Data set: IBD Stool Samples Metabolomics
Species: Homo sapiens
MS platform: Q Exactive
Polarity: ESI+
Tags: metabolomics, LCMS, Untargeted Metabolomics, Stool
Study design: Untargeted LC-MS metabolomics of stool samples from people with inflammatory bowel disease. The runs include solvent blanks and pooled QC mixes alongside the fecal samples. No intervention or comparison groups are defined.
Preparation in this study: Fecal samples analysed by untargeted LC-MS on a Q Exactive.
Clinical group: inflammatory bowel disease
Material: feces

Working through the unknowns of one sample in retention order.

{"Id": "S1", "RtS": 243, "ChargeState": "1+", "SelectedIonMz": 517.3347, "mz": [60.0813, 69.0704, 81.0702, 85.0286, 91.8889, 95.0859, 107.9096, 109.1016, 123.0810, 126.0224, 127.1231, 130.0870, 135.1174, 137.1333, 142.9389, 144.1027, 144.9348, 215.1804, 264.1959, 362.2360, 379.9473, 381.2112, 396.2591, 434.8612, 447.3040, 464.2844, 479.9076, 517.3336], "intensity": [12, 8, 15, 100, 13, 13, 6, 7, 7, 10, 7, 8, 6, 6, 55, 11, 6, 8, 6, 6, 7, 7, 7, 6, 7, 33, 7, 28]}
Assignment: By mass alone: 144.1027 C7H14NO2+, 135.1174 C10H15+, 130.0870 C6H12NO2+, 127.1231 C7H15N2+, 123.0810 C8H11O+, 109.1016 C8H13+, 95.0859 C7H11+, 85.0286 C4H5O2+, 81.0702 C6H9+, 69.0704 C5H9+, 60.0813 C3H10N+. Often a marker: 85.0286 (the acylcarnitine marker); isomers are possible. No formula scored well. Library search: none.

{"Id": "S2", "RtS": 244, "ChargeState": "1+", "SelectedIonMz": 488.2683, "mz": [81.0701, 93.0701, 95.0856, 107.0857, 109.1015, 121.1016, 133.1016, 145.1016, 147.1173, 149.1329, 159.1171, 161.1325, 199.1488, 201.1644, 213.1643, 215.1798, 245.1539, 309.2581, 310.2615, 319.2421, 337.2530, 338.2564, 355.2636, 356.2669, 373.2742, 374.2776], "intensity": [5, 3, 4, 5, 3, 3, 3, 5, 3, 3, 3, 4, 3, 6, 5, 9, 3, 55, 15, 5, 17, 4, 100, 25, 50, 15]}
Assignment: Likely formula C24H38O7S ([M+NH4]+, ion C24H42NO7S+).

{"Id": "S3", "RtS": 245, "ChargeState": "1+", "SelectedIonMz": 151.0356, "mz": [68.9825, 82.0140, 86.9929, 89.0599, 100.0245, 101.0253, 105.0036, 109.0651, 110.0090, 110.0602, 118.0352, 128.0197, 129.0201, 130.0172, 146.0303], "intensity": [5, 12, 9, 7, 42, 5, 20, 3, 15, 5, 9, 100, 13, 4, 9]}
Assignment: Probably not a sample metabolite as such: magnesium adduct ion, MgC5H7N2O2+.

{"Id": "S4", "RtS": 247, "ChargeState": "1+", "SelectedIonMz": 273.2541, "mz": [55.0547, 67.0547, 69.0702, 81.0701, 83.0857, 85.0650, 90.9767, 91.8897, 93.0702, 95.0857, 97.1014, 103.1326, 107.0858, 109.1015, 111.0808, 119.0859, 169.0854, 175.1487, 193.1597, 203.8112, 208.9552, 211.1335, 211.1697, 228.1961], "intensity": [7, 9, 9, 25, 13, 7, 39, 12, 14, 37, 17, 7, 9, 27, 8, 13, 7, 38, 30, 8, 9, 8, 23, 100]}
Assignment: Neutral losses: C2H7N to 228.1961. By mass alone: 109.1015 C8H13+, 97.1014 C7H13+, 95.0857 C7H11+, 85.0650 C5H9O+, 83.0857 C6H11+, 81.0701 C6H9+, 69.0702 C5H9+, 67.0547 C5H7+, 55.0547 C4H7+. No formula scored well. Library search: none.

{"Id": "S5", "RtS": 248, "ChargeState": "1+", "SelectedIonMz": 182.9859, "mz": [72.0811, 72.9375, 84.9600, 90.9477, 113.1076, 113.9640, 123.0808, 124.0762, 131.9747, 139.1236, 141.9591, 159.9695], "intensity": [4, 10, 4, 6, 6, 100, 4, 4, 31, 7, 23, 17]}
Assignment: Likely inorganic or metal-containing ion.

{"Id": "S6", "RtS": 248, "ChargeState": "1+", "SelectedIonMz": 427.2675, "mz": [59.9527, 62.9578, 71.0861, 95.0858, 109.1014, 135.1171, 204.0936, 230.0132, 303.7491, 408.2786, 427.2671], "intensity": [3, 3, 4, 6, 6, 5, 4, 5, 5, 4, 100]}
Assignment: Ion formula C21H40NaO7+; adduct and structure open. This ion alone may not settle the call.

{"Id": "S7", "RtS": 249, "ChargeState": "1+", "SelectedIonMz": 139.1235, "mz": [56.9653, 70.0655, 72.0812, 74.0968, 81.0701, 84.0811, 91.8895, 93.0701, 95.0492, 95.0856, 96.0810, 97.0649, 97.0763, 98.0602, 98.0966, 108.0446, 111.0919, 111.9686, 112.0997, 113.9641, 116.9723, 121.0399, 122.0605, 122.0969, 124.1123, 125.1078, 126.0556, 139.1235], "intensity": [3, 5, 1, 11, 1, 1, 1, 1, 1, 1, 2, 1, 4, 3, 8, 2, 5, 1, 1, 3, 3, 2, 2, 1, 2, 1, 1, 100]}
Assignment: Ion formula probably C8H15N2+. The call may need more than this one scan.
Fragment ions: 139.1235: precursor | 125.1078: C7H13N2+ (CH2 lost) | 122.0969: C8H12N+ (NH3 lost) | 111.0919: C6H11N2+ (C2H4 lost) | 98.0966: C6H12N+ (C2H3N lost) | 97.0763: C5H9N2+ (C3H6 lost) | 96.0810: C6H10N+ (C2H5N lost) | 95.0856: C7H11+ (CH4N2 lost) | 93.0701: C7H9+ (CH6N2 lost) | 84.0811: C5H10N+ (C3H5N lost) | 81.0701: C6H9+ (C2H6N2 lost) | 74.0968: C4H12N+ (C4H3N lost) | 72.0812: C4H10N+ (C4H5N lost) | 70.0655: C4H8N+ (C4H7N lost)

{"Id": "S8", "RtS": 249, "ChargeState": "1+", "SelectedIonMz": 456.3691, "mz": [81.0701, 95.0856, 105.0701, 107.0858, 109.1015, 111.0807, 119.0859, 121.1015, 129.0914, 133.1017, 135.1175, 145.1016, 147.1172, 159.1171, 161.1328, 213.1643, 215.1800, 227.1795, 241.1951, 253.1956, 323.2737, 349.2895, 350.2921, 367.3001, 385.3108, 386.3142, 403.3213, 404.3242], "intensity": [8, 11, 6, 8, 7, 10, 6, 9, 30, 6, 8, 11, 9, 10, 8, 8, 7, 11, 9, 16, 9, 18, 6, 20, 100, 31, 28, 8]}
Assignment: Tentatively CC(O)C(O)CCC(C)C1CCC2C3C(O)CC4CC(O)CCC4(C)C3CC(O)C12C or a related isomer (C26H46O5, [M+NH4]+). Class: Steroids and steroid derivatives.
Fragment ions: 403.3213: C26H43O3+ (2 H2O + NH3 lost) | 385.3108: C26H41O2+ (H9NO3 lost) | 367.3001: C26H39O+ (H11NO4 lost) | 323.2737: C24H35+ | 241.1951: C18H25+ | 227.1795: C17H23+ | 215.1800: C16H23+ | 213.1643: C16H21+ | 161.1328: C12H17+ | 159.1171: C12H15+ | 147.1172: C11H15+ | 145.1016: C11H13+ | 135.1175: C10H15+ | 133.1017: C10H13+ | 129.0914: C7H13O2+ | 121.1015: C9H13+ | 119.0859: C9H11+ | 111.0807: C7H11O+ | 109.1015: C8H13+ | 107.0858: C8H11+ | 105.0701: C8H9+ | 95.0856: C7H11+ | 81.0701: C6H9+
Chance of each structure for C26H46O5 [M+NH4]+: CC(O)C(O)CCC(C)C1CCC2C3C(O)CC4CC(O)CCC4(C)C3CC(O)C12C, p=0.22 | CC(CCC(O)CCO)C1CCC2C3C(O)CC4CC(O)CCC4(C)C3CC(O)C12C, p=0.13 | something else, p=0.65

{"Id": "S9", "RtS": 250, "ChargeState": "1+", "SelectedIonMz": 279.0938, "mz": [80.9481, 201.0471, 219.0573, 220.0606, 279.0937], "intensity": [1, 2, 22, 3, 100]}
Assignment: Ion formula probably C18H16OP+.

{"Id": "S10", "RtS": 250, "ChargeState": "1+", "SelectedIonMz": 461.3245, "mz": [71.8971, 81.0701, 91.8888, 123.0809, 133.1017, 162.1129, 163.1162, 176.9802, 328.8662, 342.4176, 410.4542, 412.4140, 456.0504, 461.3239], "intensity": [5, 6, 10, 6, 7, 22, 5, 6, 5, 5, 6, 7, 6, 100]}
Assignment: Ion formula C26H46NaO5+; adduct and structure open. This ion alone may not settle the call.

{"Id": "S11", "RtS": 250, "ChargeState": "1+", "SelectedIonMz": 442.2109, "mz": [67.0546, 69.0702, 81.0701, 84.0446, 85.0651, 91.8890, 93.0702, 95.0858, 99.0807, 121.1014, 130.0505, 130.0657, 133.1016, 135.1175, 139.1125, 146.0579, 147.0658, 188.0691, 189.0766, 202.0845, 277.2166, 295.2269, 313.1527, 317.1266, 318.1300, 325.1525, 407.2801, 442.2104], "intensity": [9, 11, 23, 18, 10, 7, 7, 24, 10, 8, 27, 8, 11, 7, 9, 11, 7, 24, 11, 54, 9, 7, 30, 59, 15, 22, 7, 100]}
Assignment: Ion formula probably C25H29N3NaO3+.
Fragment ions: 442.2104: precursor | 325.1525: C17H22N2NaO3+ | 317.1266: C18H18N2NaO2+ | 313.1527: C16H22N2NaO3+ | 202.0845: C10H13NNaO2+ | 189.0766: C9H12NNaO2+• | 188.0691: C9H11NNaO2+ | 146.0579: C7H9NNaO+ | 139.1125: C9H15O+ | 135.1175: C10H15+ | 133.1016: C10H13+ | 130.0657: C9H8N+ | 130.0505: C5H8NO3+ | 121.1014: C9H13+ | 99.0807: C6H11O+ | 95.0858: C7H11+ | 93.0702: C7H9+ | 85.0651: C5H9O+ | 84.0446: C4H6NO+ | 81.0701: C6H9+ | 69.0702: C5H9+ | 67.0546: C5H7+

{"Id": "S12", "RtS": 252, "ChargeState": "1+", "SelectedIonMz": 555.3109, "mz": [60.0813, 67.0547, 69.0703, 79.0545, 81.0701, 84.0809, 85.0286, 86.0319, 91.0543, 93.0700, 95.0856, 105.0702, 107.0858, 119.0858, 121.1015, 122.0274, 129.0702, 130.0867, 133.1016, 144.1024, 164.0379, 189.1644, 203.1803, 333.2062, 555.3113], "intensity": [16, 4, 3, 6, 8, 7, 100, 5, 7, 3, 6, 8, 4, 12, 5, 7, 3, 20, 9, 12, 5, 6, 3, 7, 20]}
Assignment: Ranked ion formulas (unconfirmed): C28H47N2O7S+ 0.61. If C28H47N2O7S+: fragment formulas: 333.2062 C20H29O4+, 189.1644 C14H21+, 164.0379 C5H10NO3S+, 144.1024 C7H14NO2+, 133.1016 C10H13+, 130.0867 C6H12NO2+, 122.0274 C3H8NO2S+, 121.1015 C9H13+, 119.0858 C9H11+, 105.0702 C8H9+, 95.0856 C7H11+, 91.0543 C7H7+, 85.0286 C4H5O2+, 84.0809 C5H10N+, 81.0701 C6H9+, 79.0545 C6H7+, 67.0547 C5H7+, 60.0813 C3H10N+. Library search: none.

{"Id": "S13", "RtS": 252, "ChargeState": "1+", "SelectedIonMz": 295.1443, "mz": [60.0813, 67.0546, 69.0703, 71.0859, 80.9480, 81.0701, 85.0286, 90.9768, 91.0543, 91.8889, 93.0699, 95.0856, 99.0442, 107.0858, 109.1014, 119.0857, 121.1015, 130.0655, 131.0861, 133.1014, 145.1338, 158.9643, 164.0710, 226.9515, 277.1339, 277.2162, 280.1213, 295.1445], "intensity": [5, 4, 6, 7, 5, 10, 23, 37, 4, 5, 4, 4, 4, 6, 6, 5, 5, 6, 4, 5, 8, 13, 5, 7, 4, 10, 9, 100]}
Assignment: Ion formula probably C18H19N2O2+. The call may need more than this one scan.
Fragment ions: 295.1445: precursor | 280.1213: C17H16N2O2+• | 277.1339: C18H17N2O+ (H2O lost) | 164.0710: C9H10NO2+ | 133.1014: C10H13+ | 131.0861: C10H11+ | 130.0655: C9H8N+ | 121.1015: C9H13+ | 119.0857: C9H11+ | 109.1014: C8H13+ | 107.0858: C8H11+ | 99.0442: C5H7O2+ | 95.0856: C7H11+ | 93.0699: C7H9+ | 91.0543: C7H7+ | 85.0286: C4H5O2+ | 81.0701: C6H9+ | 71.0859: C5H11+ | 69.0703: C5H9+ | 67.0546: C5H7+ | 60.0813: C3H10N+

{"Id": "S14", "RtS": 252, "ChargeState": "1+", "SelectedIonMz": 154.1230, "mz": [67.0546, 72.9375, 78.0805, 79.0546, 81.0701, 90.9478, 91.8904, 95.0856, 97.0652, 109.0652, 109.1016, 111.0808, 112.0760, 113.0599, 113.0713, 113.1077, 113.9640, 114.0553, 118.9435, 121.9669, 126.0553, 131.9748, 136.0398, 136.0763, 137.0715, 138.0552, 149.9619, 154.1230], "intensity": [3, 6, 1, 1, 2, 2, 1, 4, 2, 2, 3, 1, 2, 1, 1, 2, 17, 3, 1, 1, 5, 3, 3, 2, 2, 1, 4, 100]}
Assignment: Ion formula probably C9H16NO+.

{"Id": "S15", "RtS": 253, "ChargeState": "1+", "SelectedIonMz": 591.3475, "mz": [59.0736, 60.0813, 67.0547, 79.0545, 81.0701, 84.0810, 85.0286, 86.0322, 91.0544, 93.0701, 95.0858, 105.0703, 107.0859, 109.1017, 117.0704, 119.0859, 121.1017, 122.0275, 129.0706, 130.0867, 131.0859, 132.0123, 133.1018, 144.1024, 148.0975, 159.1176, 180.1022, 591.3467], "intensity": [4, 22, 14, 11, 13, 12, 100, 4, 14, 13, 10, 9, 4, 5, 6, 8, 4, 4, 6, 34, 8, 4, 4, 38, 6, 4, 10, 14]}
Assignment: Ranked ion formulas (unconfirmed): C32H51N2O6S+ 0.61. If C32H51N2O6S+: fragments: 180.1022 C10H14NO2+, 159.1176 C12H15+, 148.0975 C6H14NO3+, 144.1024 C7H14NO2+, 133.1018 C10H13+, 131.0859 C10H11+, 130.0867 C6H12NO2+, 129.0706 C10H9+, 119.0859 C9H11+, 117.0704 C9H9+, 109.1017 C8H13+, 105.0703 C8H9+, 95.0858 C7H11+, 93.0701 C7H9+, 91.0544 C7H7+, 85.0286 C4H5O2+, 84.0810 C5H10N+, 81.0701 C6H9+, 79.0545 C6H7+, 67.0547 C5H7+, 60.0813 C3H10N+. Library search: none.

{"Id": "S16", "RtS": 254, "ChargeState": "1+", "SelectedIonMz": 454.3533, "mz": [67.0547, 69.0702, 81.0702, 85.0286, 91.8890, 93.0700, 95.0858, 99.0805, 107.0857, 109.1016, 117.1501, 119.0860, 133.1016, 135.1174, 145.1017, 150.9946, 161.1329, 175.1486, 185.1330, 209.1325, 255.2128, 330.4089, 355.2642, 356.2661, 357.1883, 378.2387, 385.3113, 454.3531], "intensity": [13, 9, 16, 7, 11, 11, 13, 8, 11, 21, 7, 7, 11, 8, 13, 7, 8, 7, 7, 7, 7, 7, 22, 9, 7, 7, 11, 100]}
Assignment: Ion formula probably C26H48NO5+.
Fragment ions: 454.3531: precursor | 355.2642: C24H35O2+ (C2H13NO3 lost) | 209.1325: C16H17+ | 185.1330: C14H17+ | 175.1486: C13H19+ | 161.1329: C12H17+ | 145.1017: C11H13+ | 135.1174: C10H15+ | 133.1016: C10H13+ | 119.0860: C9H11+ | 109.1016: C8H13+ | 107.0857: C8H11+ | 99.0805: C6H11O+ | 95.0858: C7H11+ | 93.0700: C7H9+ | 85.0286: C4H5O2+ | 81.0702: C6H9+ | 69.0702: C5H9+ | 67.0547: C5H7+

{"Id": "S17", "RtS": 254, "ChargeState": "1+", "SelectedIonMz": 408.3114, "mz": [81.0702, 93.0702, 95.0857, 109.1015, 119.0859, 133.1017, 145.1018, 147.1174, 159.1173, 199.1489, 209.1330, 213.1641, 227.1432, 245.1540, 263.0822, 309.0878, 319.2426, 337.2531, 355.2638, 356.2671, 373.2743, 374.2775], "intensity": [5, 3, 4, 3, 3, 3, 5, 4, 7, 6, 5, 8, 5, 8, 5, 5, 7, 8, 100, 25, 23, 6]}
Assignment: Tentatively 7alpha-hydroxy-3-oxo-5beta-cholan-24-oate, CC(CCC(=O)O)C1CCC2C3C(O)CC4CC(=O)CCC4(C)C3CCC12C or a related isomer (C24H38O4, [M+NH4]+). Class: Steroids and steroid derivatives.
Fragment ions: 373.2743: C24H37O3+ (H2O + NH3 lost) | 355.2638: C24H35O2+ (2 H2O + NH3 lost) | 337.2531: C24H33O+ (H9NO3 lost) | 319.2426: C24H31+ (H11NO4 lost) | 213.1641: C16H21+ | 209.1330: C16H17+ | 199.1489: C15H19+ | 159.1173: C12H15+ | 147.1174: C11H15+ | 145.1018: C11H13+ | 81.0702: C6H9+
Chance of each structure for C24H38O4 [M+NH4]+: Apocholic acid, CC(CCC(=O)O)C1CCC2=C3CCC4CC(O)CCC4(C)C3CC(O)C21C, p=0.30 | 7alpha-hydroxy-3-oxo-5beta-cholan-24-oate, CC(CCC(=O)O)C1CCC2C3C(O)CC4CC(=O)CCC4(C)C3CCC12C, p=0.12 | something else, p=0.58

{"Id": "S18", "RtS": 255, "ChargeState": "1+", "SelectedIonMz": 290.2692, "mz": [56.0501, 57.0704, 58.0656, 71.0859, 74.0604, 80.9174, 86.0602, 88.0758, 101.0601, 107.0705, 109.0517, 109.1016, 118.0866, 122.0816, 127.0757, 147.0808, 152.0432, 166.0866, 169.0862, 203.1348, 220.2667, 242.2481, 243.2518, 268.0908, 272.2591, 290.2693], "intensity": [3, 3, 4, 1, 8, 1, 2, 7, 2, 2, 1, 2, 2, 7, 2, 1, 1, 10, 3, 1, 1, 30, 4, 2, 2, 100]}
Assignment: Likely formula C16H35NO3 ([M+H]+, ion C16H36NO3+). Class: Organonitrogen compounds.
Fragment ions: 290.2693: precursor | 272.2591: C16H34NO2+ (H2O lost) | 242.2481: C15H32NO+ (CH4O2 lost) | 127.0757: C7H11O2+ | 122.0816: C4H12NO3+ | 118.0866: C5H12NO2+ | 109.1016: C8H13+ | 107.0705: C4H11O3+ | 101.0601: C5H9O2+ | 88.0758: C4H10NO+ | 86.0602: C4H8NO+ | 74.0604: C3H8NO+ | 71.0859: C5H11+ | 58.0656: C3H8N+ | 57.0704: C4H9+ | 56.0501: C3H6N+
Chance of each structure for C16H35NO3 [M+H]+: N,N-bis(2-hydroxyethyl)dodecan-1-amine oxide, CCCCCCCCCCCC[N+]([O-])(CCO)CCO, p=0.49 | something else, p=0.51

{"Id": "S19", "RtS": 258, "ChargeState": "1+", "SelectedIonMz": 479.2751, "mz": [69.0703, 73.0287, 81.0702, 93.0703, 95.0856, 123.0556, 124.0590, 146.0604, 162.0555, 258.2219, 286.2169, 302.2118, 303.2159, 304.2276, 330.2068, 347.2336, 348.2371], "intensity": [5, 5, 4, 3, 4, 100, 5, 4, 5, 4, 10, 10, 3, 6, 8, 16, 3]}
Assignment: Ion formula probably C25H39N2O7+.
Fragment ions: 347.2336: C20H31N2O3+ | 330.2068: C20H28NO3+ | 304.2276: C19H30NO2+ | 302.2118: C19H28NO2+ | 286.2169: C19H28NO+ | 258.2219: C18H28N+ | 162.0555: C9H8NO2+ | 146.0604: C9H8NO+ | 123.0556: C6H7N2O+ | 81.0702: C6H9+ | 73.0287: C3H5O2+ | 69.0703: C5H9+
